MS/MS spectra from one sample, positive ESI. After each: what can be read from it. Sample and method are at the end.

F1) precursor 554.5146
133.086 8
175.877 8
247.244 8 C18H31+
251.094 8
252.270 28 C17H34N+
253.270 14
263.319 8
264.269 100 C18H34N+
265.273 30
273.296 10
282.280 11 C18H36NO+
301.206 8
506.502 10
551.630 15
ID: Likely the lipid Cer 34:1;O3 (C34H67NO4, [M+H]+). RT = 709 s

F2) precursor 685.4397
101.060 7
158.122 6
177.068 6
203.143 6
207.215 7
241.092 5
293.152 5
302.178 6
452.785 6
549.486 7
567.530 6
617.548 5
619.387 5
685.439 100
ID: Composition C42H63NaO4P+; not identified further. This ion alone may not settle the call. RT = 769 s

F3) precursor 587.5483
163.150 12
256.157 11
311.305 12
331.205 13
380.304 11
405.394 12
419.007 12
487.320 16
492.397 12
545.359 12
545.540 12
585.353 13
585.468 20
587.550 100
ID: Tentative composition C36H72N2NaO2+. This ion alone may not settle the call. RT = 644 s

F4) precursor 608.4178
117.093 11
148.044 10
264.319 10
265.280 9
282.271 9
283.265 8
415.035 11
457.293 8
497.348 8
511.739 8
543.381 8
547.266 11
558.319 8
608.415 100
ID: Tentative composition C38H55N3NaO2+. This ion alone may not settle the call. RT = 703 s

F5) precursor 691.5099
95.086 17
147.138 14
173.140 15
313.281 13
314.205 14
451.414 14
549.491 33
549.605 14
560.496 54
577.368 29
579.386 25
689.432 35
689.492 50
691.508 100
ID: Low-mass fragments fit 147.138 C8H19O2+, 95.086 C7H11+. RT = 755 s

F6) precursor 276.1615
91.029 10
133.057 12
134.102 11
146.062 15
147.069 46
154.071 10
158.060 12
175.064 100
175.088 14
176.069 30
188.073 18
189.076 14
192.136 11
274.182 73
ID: Tentative composition C16H22NO3+. This scan alone may not settle the call. RT = 708 s

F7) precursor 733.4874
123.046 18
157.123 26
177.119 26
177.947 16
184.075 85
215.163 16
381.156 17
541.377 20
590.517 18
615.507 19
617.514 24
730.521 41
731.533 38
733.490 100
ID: Low-mass fragments fit 157.123 C9H17O2+. RT = 650 s

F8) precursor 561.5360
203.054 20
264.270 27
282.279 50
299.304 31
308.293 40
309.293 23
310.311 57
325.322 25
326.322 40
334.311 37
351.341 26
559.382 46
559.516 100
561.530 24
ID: Formula candidates: C36H69N2O2+ (score 0.44, explains 52%). RT = 663 s

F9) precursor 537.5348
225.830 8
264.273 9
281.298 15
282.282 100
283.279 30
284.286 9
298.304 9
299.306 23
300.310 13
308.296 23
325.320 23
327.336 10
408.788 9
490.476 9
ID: Tentative composition C34H69N2O2+. Some main peaks are unassigned, so the spectrum may be mixed. RT = 657 s

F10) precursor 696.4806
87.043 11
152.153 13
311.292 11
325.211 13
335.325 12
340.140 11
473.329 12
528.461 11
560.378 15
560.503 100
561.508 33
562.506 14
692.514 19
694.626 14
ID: Low-mass fragments fit 87.043 C4H7O2+. RT = 756 s

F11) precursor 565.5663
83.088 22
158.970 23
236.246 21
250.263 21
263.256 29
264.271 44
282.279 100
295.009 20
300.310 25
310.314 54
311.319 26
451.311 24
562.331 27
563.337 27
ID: Tentative composition C36H73N2O2+. Some main peaks are unassigned, so the spectrum may be mixed. RT = 688 s

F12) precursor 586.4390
202.070 7
265.177 5
326.214 5
362.190 15 C20H29NO3P+
363.192 7
418.251 51 C24H37NO3P+ (loss of C12H24)
419.256 11
474.315 100 C28H45NO3P+ (loss of C8H16)
475.315 31
475.380 5
476.329 8 C28H47NO3P+ (loss of C8H14)
530.377 41 C32H53NO3P+ (loss of C4H8)
531.383 19
586.440 8 precursor
ID: Likely formula C36H60NO3P ([M+H]+, ion C36H61NO3P+). RT = 705 s.
Ranked candidates for C36H60NO3P [M+H]+: CCCCN(CCCC)P(=O)(Oc1ccc(C(C)(C)C)cc1C(C)(C)C)Oc1ccc(C(C)(C)C)cc1C(C)(C)C (in silico) (0.11); CC(C)(C)c1cc(C(C)(C)C)c(OP(N)(=O)Oc2c(C(C)(C)C)cc(C(C)(C)C)cc2C(C)(C)C)c(C(C)(C)C)c1 (in silico) (0.03); none of these (0.86)

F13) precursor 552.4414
87.043 10 C4H7O2+
115.082 9
135.082 9 C9H11O+
279.226 9
288.198 100 C18H26NO2+
289.205 13
290.197 10
293.270 10
296.331 9 C20H42N+
313.177 13
342.247 9
343.259 10
549.531 9
550.631 47
ID: Tentative composition C36H58NO3+. RT = 767 s

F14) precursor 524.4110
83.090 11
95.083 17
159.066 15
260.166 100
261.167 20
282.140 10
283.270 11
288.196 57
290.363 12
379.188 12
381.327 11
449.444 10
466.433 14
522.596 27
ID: Tentative composition C34H54NO3+. This scan alone may not settle the call. RT = 690 s

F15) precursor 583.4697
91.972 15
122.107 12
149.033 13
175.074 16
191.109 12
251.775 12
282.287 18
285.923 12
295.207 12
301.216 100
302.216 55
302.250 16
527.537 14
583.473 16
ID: Tentative composition C38H63O4+. This scan alone may not settle the call. Some main peaks are unassigned, so the spectrum may be mixed. RT = 759 s

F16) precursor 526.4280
123.017 5
175.068 7
175.990 6
240.270 6 C16H34N+
251.233 6
260.171 14
261.169 5
270.186 5 C18H24NO+
283.267 5
287.909 6
288.198 100 C18H26NO2+
289.199 27
290.197 6
293.181 5
ID: Tentative composition C34H56NO3+. RT = 766 s

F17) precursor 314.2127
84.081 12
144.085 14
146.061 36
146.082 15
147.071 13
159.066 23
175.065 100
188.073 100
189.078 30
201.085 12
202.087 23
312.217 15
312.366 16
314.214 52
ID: Likely formula C20H27NO2 ([M+H]+, ion C20H28NO2+). Some main peaks are unassigned, so the spectrum may be mixed. RT = 675 s

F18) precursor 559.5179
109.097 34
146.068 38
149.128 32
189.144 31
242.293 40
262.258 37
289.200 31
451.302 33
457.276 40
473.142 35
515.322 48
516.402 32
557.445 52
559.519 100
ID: Tentative composition C34H68N2NaO2+. This ion alone may not settle the call. Some main peaks are unassigned, so the spectrum may be mixed. RT = 687 s

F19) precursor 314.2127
145.887 11
146.062 13
146.086 12
147.068 15
168.081 13 C12H10N+ (loss of C8H18O2)
170.099 11
174.055 11 C10H8NO2+ (loss of C10H20)
174.845 12
175.064 100
176.070 29 C10H10NO2+ (loss of C10H18)
186.055 50 C11H8NO2+ (loss of C9H20)
188.071 76 C11H10NO2+ (loss of C9H18)
200.071 21 C12H10NO2+ (loss of C8H18)
314.212 38 precursor
ID: Likely formula C20H27NO2 ([M+H]+, ion C20H28NO2+). RT = 644 s

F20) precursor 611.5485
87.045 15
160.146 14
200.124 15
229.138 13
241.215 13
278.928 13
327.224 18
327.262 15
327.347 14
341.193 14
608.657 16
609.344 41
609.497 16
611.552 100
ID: Low-mass fragments fit 160.146 C7H18N3O+, 87.045 C4H7O2+. RT = 734 s

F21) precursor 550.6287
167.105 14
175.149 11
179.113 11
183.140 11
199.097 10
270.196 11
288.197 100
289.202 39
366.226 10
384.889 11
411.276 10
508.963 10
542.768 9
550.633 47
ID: Tentative composition C38H80N+. Some main peaks are unassigned, so the spectrum may be mixed. RT = 764 s

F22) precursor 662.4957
205.110 7
219.171 7 C13H24NaO+
237.233 8
264.266 9 C16H35NNa+
296.164 8
365.218 7
392.251 8
420.310 8
438.253 8
523.477 8
550.370 20 C29H53NNaO7+ (loss of C8H16)
551.377 10
660.670 8
662.496 100 precursor
ID: Tentative composition C37H69NNaO7+. This ion alone may not settle the call. RT = 661 s

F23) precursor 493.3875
137.139 8
264.269 14
268.910 11
269.138 16
269.175 9 C15H25O4+
285.815 8
322.216 11
336.795 8
381.263 85 C20H38NaO5+ (loss of C8H16)
382.265 11
383.262 8
423.225 10
456.450 9
493.386 100 precursor
ID: Likely formula C28H54O5 ([M+Na]+, ion C28H54NaO5+). This scan alone may not settle the call. RT = 680 s.
Ranked candidates for C28H54O5 [M+Na]+: 2-ethylhexyl 6-[6-(2-ethylhexoxy)-6-oxohexoxy]hexanoate, CCCCC(CC)COC(=O)CCCCCOCCCCCC(=O)OCC(CC)CCCC (0.17); none of these (0.83)

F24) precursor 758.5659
83.085 7 C6H11+
146.983 8 C4H4O4P+
172.894 6
184.074 100 C5H15NO4P+
185.079 9
185.091 6
225.081 6
320.151 6 C17H22NO5+
320.174 6
320.199 7
522.340 6
641.525 7 C38H74O5P+ (loss of C4H7NO3)
756.533 14
758.559 7
ID: Likely the lipid PC 34:2 (C42H80NO8P, [M+H]+). RT = 684 s

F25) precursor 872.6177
87.047 19
184.071 16
229.143 21 C12H21O4+
288.192 17
325.137 15
335.171 15
374.199 15 C21H28NO5+
420.203 25
436.241 14
532.330 16
690.664 16
812.590 18 C49H83NO6P+ (loss of C2H4O2)
870.607 38
872.619 100 precursor
ID: Tentative composition C51H87NO8P+. RT = 716 s

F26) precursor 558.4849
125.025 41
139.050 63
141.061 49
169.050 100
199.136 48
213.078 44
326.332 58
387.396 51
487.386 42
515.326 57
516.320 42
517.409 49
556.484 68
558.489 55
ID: Tentative composition C34H65NNaO3+. This ion alone may not settle the call. Some main peaks are unassigned, so the spectrum may be mixed. RT = 686 s

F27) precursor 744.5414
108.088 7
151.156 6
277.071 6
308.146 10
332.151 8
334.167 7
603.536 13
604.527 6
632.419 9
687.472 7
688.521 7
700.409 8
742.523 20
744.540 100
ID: Formula candidates: C44H74NO8+ (score 0.20, explains 81%). RT = 664 s

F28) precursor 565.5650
178.826 13
281.295 28 C18H37N2+
282.280 100 C18H36NO+
282.320 15
283.283 33
284.284 14
299.305 48 C18H39N2O+
309.325 24 C20H41N2+
310.184 13
310.310 100 C20H40NO+
311.317 19
312.312 18
327.340 37
369.252 14
ID: Tentative composition C36H73N2O2+. RT = 651 s.
Ranked candidates for C36H72N2O2 [M+H]+: N-[2-(hexadecanoylamino)ethyl]octadecanamide, CCCCCCCCCCCCCCCCCC(=O)NCCNC(=O)CCCCCCCCCCCCCCC (0.29); N-[4-(hexadecanoylamino)butyl]hexadecanamide, CCCCCCCCCCCCCCCC(=O)NCCCCNC(=O)CCCCCCCCCCCCCCC (0.07); none of these (0.64)

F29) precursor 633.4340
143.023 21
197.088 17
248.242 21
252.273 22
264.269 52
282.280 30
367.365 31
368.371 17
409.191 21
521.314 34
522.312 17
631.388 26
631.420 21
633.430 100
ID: Unassigned. RT = 645 s

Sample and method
Species named by the depositors: Homo sapiens
Acquired on: maXis
Preparation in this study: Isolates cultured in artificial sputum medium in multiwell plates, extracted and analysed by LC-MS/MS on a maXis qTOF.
Medium: artificial sputum medium
Material: culture
Project: CF Strains ASM Media
Keywords: Cystic Fibrosis, isolates, pathogen
